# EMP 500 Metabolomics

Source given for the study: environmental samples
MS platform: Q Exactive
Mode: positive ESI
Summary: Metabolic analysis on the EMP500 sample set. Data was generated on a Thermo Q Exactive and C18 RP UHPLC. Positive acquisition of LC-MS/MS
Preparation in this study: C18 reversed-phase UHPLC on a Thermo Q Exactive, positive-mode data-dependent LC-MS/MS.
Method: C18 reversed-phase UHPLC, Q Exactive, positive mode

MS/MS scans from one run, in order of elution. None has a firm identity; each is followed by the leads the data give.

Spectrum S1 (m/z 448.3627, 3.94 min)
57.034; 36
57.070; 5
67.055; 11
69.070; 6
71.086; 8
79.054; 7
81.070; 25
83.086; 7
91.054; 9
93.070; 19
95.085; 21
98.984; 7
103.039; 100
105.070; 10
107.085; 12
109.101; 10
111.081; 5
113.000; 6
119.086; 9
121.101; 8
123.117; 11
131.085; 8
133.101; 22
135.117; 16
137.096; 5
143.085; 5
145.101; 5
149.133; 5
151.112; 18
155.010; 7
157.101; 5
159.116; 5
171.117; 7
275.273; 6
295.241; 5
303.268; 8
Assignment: Candidate ion formulas, none certain: C24H50NO6+ 0.82. If right, neutral C24H46O6, [M+NH4]+. Assuming C24H50NO6+: fragment formulas: 303.268 C21H35O+, 171.117 C13H15+, 159.116 C12H15+, 157.101 C12H13+, 151.112 C10H15O+, 149.133 C11H17+, 145.101 C11H13+, 143.085 C11H11+, 137.096 C9H13O+, 135.117 C10H15+, 133.101 C10H13+, 131.085 C10H11+, 123.117 C9H15+, 121.101 C9H13+, 119.086 C9H11+, 111.081 C7H11O+, 109.101 C8H13+, 107.085 C8H11+, 105.070 C8H9+, 103.039 C4H7O3+, 95.085 C7H11+, 93.070 C7H9+, 91.054 C7H7+, 83.086 C6H11+, 81.070 C6H9+, 79.054 C6H7+, 71.086 C5H11+, 69.070 C5H9+, 67.055 C5H7+, 57.070 C4H9+, 57.034 C3H5O+. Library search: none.

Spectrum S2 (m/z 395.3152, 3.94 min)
55.055; 13 C4H7+
57.034; 56 C3H5O+
57.070; 26 C4H9+
67.055; 45 C5H7+
69.070; 32 C5H9+
71.086; 22 C5H11+
79.054; 42 C6H7+
81.070; 69 C6H9+
83.086; 19 C6H11+
85.101; 20 C6H13+
91.054; 28 C7H7+
93.070; 56 C7H9+
95.086; 88 C7H11+
103.039; 100 C4H7O3+
104.070; 21
105.070; 25 C8H9+
107.085; 38 C8H11+
109.101; 37 C8H13+
117.070; 13 C9H9+
119.086; 27 C9H11+
121.101; 38 C9H13+
127.061; 25
131.086; 22 C10H11+
133.101; 18 C10H13+
135.044; 14 C8H7O2+
135.117; 46 C10H15+
137.096; 19 C9H13O+
145.101; 16 C11H13+
149.132; 14 C11H17+
159.117; 19 C12H15+
169.159; 17 C11H21O+
174.149; 19
275.272; 17
303.267; 42 C21H35O+ (loss of C3H8O3)
321.279; 14 C21H37O2+ (loss of C3H6O2)
374.239; 46
Assignment: Ion formula probably C24H43O4+. Confidence 0.79.

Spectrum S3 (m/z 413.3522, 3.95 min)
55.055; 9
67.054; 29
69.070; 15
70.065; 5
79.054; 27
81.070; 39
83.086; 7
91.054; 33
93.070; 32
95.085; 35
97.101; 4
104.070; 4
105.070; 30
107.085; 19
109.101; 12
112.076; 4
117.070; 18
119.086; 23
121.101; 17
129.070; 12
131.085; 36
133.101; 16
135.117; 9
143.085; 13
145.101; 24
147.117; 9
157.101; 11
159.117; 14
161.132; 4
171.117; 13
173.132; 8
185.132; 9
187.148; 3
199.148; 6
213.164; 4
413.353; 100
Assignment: Candidate ion formulas, none certain: C27H45N2O+ 0.68. If right, neutral C27H44N2O, [M+H]+. Assuming C27H45N2O+: fragments: 213.164 C16H21+, 199.148 C15H19+, 187.148 C14H19+, 185.132 C14H17+, 173.132 C13H17+, 171.117 C13H15+, 161.132 C12H17+, 159.117 C12H15+, 157.101 C12H13+, 147.117 C11H15+, 145.101 C11H13+, 143.085 C11H11+, 135.117 C10H15+, 133.101 C10H13+, 131.085 C10H11+, 129.070 C10H9+, 121.101 C9H13+, 119.086 C9H11+, 117.070 C9H9+, 112.076 C6H10NO+, 109.101 C8H13+, 107.085 C8H11+, 105.070 C8H9+, 97.101 C7H13+, 95.085 C7H11+, 93.070 C7H9+, 91.054 C7H7+, 83.086 C6H11+, 81.070 C6H9+, 79.054 C6H7+, 70.065 C4H8N+, 69.070 C5H9+, 67.054 C5H7+, 55.055 C4H7+. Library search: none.

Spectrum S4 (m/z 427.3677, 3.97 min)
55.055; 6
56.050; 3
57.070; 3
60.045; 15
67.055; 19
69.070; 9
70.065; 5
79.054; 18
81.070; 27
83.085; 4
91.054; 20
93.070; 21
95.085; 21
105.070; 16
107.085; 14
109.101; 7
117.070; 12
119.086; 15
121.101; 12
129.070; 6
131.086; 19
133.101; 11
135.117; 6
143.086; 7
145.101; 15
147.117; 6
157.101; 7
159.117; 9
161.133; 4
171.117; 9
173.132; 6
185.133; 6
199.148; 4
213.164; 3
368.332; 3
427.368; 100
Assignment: Candidate ion formulas, none certain: C28H47N2O+ 0.71. If right, neutral C28H46N2O, [M+H]+. Assuming C28H47N2O+: assigned ions: 368.332 C26H42N+, 213.164 C16H21+, 199.148 C15H19+, 185.133 C14H17+, 173.132 C13H17+, 171.117 C13H15+, 161.133 C12H17+, 159.117 C12H15+, 157.101 C12H13+, 147.117 C11H15+, 145.101 C11H13+, 143.086 C11H11+, 135.117 C10H15+, 133.101 C10H13+, 131.086 C10H11+, 129.070 C10H9+, 121.101 C9H13+, 119.086 C9H11+, 117.070 C9H9+, 109.101 C8H13+, 107.085 C8H11+, 105.070 C8H9+, 95.085 C7H11+, 93.070 C7H9+, 91.054 C7H7+, 83.085 C6H11+, 81.070 C6H9+, 79.054 C6H7+, 70.065 C4H8N+, 69.070 C5H9+, 67.055 C5H7+, 60.045 C2H6NO+, 57.070 C4H9+, 56.050 C3H6N+, 55.055 C4H7+. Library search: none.

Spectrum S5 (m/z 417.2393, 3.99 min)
55.055; 4 C4H7+
57.034; 4
67.055; 28 C5H7+
69.070; 7 C5H9+
71.086; 37 C5H11+
79.054; 8 C6H7+
81.070; 70 C6H9+
83.086; 12 C6H11+
89.060; 4
91.054; 5 C7H7+
93.070; 14 C7H9+
95.085; 62 C7H11+
97.101; 4
98.984; 45 H4O4P+
99.080; 26 C6H11O+
105.070; 7 C8H9+
107.085; 13 C8H11+
109.101; 41 C8H13+
111.080; 8 C7H11O+
119.086; 8 C9H11+
121.101; 8 C9H13+
123.117; 15 C9H15+
125.096; 4 C8H13O+
127.112; 4
133.101; 9 C10H13+
135.117; 5 C10H15+
137.132; 3
147.117; 10 C11H15+
149.132; 17 C11H17+
155.010; 100 C3H8O5P+
161.132; 7 C12H17+
163.148; 5 C12H19+
165.164; 29 C12H21+
175.148; 7 C13H19+
245.226; 14 C18H29+
417.244; 12 precursor
Assignment: Ion formula probably C21H38O6P+. Confidence 0.64.
Ranked candidates for C21H37O6P [M+H]+: 0.30 CPA(18:2(9Z,12Z)/0:0), CCCCCC=CCC=CCCCCCCCC(=O)OCC1COP(=O)(O)O1; 0.70 something else

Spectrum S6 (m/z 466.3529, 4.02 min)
57.034; 3
58.066; 3
67.054; 12 C5H7+
69.070; 13 C5H9+
79.054; 6 C6H7+
81.070; 17 C6H9+
83.086; 4
86.096; 7
91.054; 22 C7H7+
93.070; 14 C7H9+
95.086; 17 C7H11+
98.096; 7
104.107; 69
105.070; 12 C8H9+
107.086; 3
109.101; 3
116.107; 28
117.070; 14 C9H9+
119.086; 13 C9H11+
121.101; 5 C9H13+
123.117; 3
125.000; 5
131.085; 11 C10H11+
133.101; 5 C10H13+
140.068; 100
143.086; 5 C11H11+
145.101; 5 C11H13+
157.102; 4 C12H13+
159.117; 4
171.118; 3
183.910; 4
184.074; 6
191.179; 18 C14H23+
278.062; 3
409.233; 5
448.352; 4
Assignment: Ion formula probably C27H48NO5+. A better scan would help confirm this. Confidence 0.81.

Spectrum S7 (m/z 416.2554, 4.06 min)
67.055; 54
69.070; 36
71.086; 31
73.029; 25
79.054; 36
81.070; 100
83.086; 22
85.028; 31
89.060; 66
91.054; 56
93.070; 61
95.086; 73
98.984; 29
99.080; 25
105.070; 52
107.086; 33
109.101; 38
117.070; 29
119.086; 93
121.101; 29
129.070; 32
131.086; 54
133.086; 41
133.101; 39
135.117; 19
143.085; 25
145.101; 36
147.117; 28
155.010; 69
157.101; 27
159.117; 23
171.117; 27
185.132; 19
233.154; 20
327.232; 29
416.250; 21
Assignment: Fragments with one fitting formula: 171.117 C13H15+, 159.117 C12H15+, 157.101 C12H13+, 147.117 C11H15+, 145.101 C11H13+, 143.085 C11H11+, 135.117 C10H15+, 133.101 C10H13+, 133.086 C6H13O3+, 131.086 C10H11+, 129.070 C10H9+, 121.101 C9H13+, 119.086 C9H11+, 117.070 C9H9+, 109.101 C8H13+, 107.086 C8H11+, 105.070 C8H9+, 99.080 C6H11O+, 95.086 C7H11+, 93.070 C7H9+, 91.054 C7H7+, 89.060 C4H9O2+, 85.028 C4H5O2+, 83.086 C6H11+, 81.070 C6H9+, 79.054 C6H7+, 73.029 C3H5O2+, 71.086 C5H11+, 69.070 C5H9+, 67.055 C5H7+. Possible markers: 133.086 (polyethylene glycol unit), 91.054 (benzyl or tropylium), 89.060 (polyethylene glycol unit). Candidate ion formulas, none certain: C21H39NO5P+ 0.22. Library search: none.

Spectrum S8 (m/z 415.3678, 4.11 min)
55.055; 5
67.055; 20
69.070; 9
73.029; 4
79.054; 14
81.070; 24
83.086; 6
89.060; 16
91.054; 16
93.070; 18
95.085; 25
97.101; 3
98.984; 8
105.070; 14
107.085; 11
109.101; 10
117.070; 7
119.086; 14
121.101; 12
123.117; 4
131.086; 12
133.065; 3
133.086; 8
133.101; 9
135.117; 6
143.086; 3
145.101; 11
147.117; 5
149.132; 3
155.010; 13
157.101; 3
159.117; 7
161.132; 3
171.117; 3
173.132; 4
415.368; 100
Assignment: Fragments with one fitting formula: 173.132 C13H17+, 171.117 C13H15+, 161.132 C12H17+, 159.117 C12H15+, 157.101 C12H13+, 149.132 C11H17+, 147.117 C11H15+, 145.101 C11H13+, 143.086 C11H11+, 135.117 C10H15+, 133.101 C10H13+, 133.086 C6H13O3+, 131.086 C10H11+, 123.117 C9H15+, 121.101 C9H13+, 119.086 C9H11+, 117.070 C9H9+, 109.101 C8H13+, 107.085 C8H11+, 105.070 C8H9+, 97.101 C7H13+, 95.085 C7H11+, 93.070 C7H9+, 91.054 C7H7+, 89.060 C4H9O2+, 83.086 C6H11+, 81.070 C6H9+, 79.054 C6H7+, 73.029 C3H5O2+, 69.070 C5H9+, 67.055 C5H7+, 55.055 C4H7+. Possible markers: 133.086 (polyethylene glycol unit), 91.054 (benzyl or tropylium), 89.060 (polyethylene glycol unit). No confident formula. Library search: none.

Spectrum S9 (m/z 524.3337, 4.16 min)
56.050; 7 C3H6N+
67.054; 3
79.055; 2
81.070; 2
104.071; 100 C4H10NO2+
104.107; 7 C5H14NO+
116.107; 3
122.081; 3
127.061; 12
140.068; 3
184.073; 2
257.102; 2
341.138; 3
483.310; 2
Assignment: Ion formula probably C25H51NO8P+. Confidence 0.72.

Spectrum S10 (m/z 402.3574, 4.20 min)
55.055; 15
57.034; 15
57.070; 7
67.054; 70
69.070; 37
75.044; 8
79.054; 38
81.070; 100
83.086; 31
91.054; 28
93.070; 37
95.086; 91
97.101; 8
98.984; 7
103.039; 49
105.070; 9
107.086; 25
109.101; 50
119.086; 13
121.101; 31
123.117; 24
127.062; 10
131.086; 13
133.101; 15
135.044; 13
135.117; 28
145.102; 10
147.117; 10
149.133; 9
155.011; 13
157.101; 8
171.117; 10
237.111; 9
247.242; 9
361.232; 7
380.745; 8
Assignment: Candidate ion formulas, none certain: C23H48NO4+ 0.89. Assuming C23H48NO4+: peaks explained: 171.117 C13H15+, 157.101 C12H13+, 149.133 C11H17+, 147.117 C11H15+, 145.102 C11H13+, 135.117 C10H15+, 133.101 C10H13+, 131.086 C10H11+, 123.117 C9H15+, 121.101 C9H13+, 119.086 C9H11+, 109.101 C8H13+, 107.086 C8H11+, 105.070 C8H9+, 103.039 C4H7O3+, 97.101 C7H13+, 95.086 C7H11+, 93.070 C7H9+, 91.054 C7H7+, 83.086 C6H11+, 81.070 C6H9+, 79.054 C6H7+, 75.044 C3H7O2+, 69.070 C5H9+, 67.054 C5H7+, 57.070 C4H9+, 57.034 C3H5O+, 55.055 C4H7+. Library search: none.

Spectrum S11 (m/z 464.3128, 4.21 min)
55.055; 3
57.070; 4
62.060; 95 C2H8NO+
67.055; 16 C5H7+
69.070; 8 C5H9+
75.044; 4 C3H7O2+
79.055; 7 C6H7+
81.070; 29 C6H9+
83.086; 17 C6H11+
91.054; 7 C7H7+
93.070; 3
95.085; 28 C7H11+
97.101; 15 C7H13+
98.984; 40 H4O4P+
107.085; 3
109.101; 22 C8H13+
111.117; 8 C8H15+
119.086; 3
121.101; 3
123.117; 11 C9H15+
124.015; 2
127.061; 7
137.133; 3
142.027; 7 C2H9NO4P+
150.069; 2
151.148; 2
155.010; 15 C3H8O5P+
168.078; 100 C5H15NO3P+
173.021; 46 C3H10O6P+
191.179; 9 C14H23+
249.259; 4
270.242; 3
305.280; 2
407.216; 4
446.342; 10
447.348; 2
Assignment: A weak lead: LPE O-18:2, C23H46NO6P, [M+H]+. Confidence 0.69.

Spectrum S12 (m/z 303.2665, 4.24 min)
55.055; 4 C4H7+
58.066; 30
67.054; 9 C5H7+
69.070; 5 C5H9+
79.054; 7 C6H7+
81.070; 14 C6H9+
83.086; 4 C6H11+
91.054; 100 C7H7+
93.070; 12 C7H9+
95.085; 16 C7H11+
105.070; 11 C8H9+
107.085; 12 C8H11+
109.101; 8 C8H13+
117.070; 5 C9H9+
119.086; 14 C9H11+
121.101; 12 C9H13+
123.117; 3
131.085; 11 C10H11+
133.101; 13 C10H13+
135.117; 10 C10H15+
145.101; 13 C11H13+
147.117; 11 C11H15+
149.132; 7 C11H17+
159.117; 11 C12H15+
161.132; 7 C12H17+
163.148; 4
173.133; 8 C13H17+
175.148; 5 C13H19+
177.164; 2
187.148; 7 C14H19+
189.163; 3
201.163; 3
203.180; 2
212.237; 48
285.257; 6 C21H33+ (loss of H2O)
303.267; 51 precursor
Assignment: Ion formula probably C21H35O+. Confidence 0.82.

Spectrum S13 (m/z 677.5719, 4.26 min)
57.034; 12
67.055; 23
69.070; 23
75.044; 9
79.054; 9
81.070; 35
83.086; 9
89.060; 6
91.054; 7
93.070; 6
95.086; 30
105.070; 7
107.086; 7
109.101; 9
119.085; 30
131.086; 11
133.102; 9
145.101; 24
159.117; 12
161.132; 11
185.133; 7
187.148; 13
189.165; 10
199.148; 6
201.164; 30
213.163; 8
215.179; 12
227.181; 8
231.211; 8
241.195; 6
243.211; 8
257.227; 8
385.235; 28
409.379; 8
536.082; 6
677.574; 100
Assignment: Candidate ion formulas, none certain: C42H77O6+ 0.51. If right, neutral C42H76O6, [M+H]+. Assuming C42H77O6+: fragment formulas: 257.227 C19H29+, 243.211 C18H27+, 241.195 C18H25+, 231.211 C17H27+, 215.179 C16H23+, 213.163 C16H21+, 201.164 C15H21+, 199.148 C15H19+, 189.165 C14H21+, 187.148 C14H19+, 185.133 C14H17+, 161.132 C12H17+, 159.117 C12H15+, 145.101 C11H13+, 133.102 C10H13+, 131.086 C10H11+, 119.085 C9H11+, 109.101 C8H13+, 107.086 C8H11+, 105.070 C8H9+, 95.086 C7H11+, 93.070 C7H9+, 91.054 C7H7+, 83.086 C6H11+, 81.070 C6H9+, 79.054 C6H7+, 75.044 C3H7O2+, 69.070 C5H9+, 67.055 C5H7+, 57.034 C3H5O+. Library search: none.

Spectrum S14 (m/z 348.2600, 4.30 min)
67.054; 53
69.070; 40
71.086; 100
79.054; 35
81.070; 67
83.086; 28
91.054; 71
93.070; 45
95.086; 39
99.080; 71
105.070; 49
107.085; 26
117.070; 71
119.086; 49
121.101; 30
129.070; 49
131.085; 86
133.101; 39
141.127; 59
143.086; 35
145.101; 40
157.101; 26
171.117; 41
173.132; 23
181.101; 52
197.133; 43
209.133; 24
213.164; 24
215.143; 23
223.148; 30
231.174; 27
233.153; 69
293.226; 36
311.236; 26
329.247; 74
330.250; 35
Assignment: Fragments with one fitting formula: 145.101 C11H13+, 143.086 C11H11+, 141.127 C9H17O+, 133.101 C10H13+, 131.085 C10H11+, 129.070 C10H9+, 121.101 C9H13+, 119.086 C9H11+, 117.070 C9H9+, 107.085 C8H11+, 105.070 C8H9+, 99.080 C6H11O+, 95.086 C7H11+, 93.070 C7H9+, 91.054 C7H7+, 83.086 C6H11+, 81.070 C6H9+, 79.054 C6H7+, 71.086 C5H11+, 69.070 C5H9+, 67.054 C5H7+. Possible markers: 91.054 (benzyl or tropylium). No confident formula. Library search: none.

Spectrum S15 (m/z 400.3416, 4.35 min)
57.034; 18 C3H5O+
67.055; 38 C5H7+
69.070; 16 C5H9+
71.086; 88 C5H11+
75.044; 8 C3H7O2+
79.054; 8 C6H7+
81.070; 62 C6H9+
83.086; 19 C6H11+
85.028; 23 C4H5O2+
93.070; 16 C7H9+
95.085; 50 C7H11+
99.080; 97 C6H11O+
107.085; 14 C8H11+
109.101; 43 C8H13+
111.080; 10 C7H11O+
119.085; 8 C9H11+
121.101; 14 C9H13+
123.117; 31 C9H15+
127.112; 32 C8H15O+
133.101; 10 C10H13+
137.132; 9 C10H17+
147.117; 11 C11H15+
149.132; 33 C11H17+
151.112; 11 C10H15O+
153.127; 8 C10H17O+
161.132; 9 C12H17+
163.148; 9 C12H19+
173.117; 100 C9H17O3+
175.148; 9 C13H19+
245.226; 29
263.236; 42
281.247; 15 C18H33O2+
337.273; 33 C21H37O3+ (loss of C2H9NO)
355.284; 74 C21H39O4+ (loss of C2H7N)
356.288; 9
400.342; 11 precursor
Assignment: Ion C23H46NO4+, likely [M+NH4]+ of C23H42O4; structure open. Confidence 0.78.
